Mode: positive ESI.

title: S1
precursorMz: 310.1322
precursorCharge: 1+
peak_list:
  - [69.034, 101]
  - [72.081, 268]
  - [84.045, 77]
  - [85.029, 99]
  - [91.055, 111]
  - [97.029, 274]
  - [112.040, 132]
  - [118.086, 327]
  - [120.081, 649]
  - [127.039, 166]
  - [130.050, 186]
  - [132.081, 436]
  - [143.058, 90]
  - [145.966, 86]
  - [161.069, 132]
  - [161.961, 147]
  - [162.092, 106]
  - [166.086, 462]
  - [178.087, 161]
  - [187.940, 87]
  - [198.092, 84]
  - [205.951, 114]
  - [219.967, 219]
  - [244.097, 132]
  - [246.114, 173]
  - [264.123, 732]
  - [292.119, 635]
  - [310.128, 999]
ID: No annotation. Elutes at 56 s.

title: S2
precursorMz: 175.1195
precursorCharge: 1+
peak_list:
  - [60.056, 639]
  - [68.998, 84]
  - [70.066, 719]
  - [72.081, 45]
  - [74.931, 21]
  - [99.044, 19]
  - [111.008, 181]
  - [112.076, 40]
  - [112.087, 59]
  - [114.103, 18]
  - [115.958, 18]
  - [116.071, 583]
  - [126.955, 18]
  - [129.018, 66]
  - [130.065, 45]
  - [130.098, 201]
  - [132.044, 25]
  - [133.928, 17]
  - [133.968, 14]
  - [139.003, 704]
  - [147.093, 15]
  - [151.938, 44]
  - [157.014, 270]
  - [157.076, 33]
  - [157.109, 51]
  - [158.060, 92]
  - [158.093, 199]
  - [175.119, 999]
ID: [M+H]+ of C6H14N4O2; best candidate, uncertain: Arginine, NC(N)=NCCCC(N)C(=O)O. Class: Carboxylic acids and derivatives. Elutes at 71 s.
Fragment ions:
68.998 C3HO2+
70.066 C4H8N+
72.081 C4H10N+
112.087 C5H10N3+ loss of CH5NO2
116.071 C5H10NO2+ loss of CH5N3
130.098 C5H12N3O+ loss of CH3NO
157.109 C6H13N4O+ loss of H2O
158.093 C6H12N3O2+ loss of NH3
175.119 C6H15N4O2+ (precursor)
Candidates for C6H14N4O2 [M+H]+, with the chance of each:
Arginine, NC(N)=NCCCC(N)C(=O)O 0.69
other 0.31

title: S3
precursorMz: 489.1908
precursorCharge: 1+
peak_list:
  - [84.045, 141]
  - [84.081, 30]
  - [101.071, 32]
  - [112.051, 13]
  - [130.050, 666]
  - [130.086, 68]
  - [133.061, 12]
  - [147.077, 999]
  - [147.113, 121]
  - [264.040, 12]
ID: Tentative formulas, best first: C21H33N2O9S+ (94% of fragment height); C24H30ClN4O5+ (97% of fragment height). Elutes at 44 s.

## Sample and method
Instrument: Q Exactive
Material: Fries
Extract: methanol-water 1:1
Method: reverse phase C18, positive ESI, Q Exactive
Data set: Burger ingredients common human diet
Keywords: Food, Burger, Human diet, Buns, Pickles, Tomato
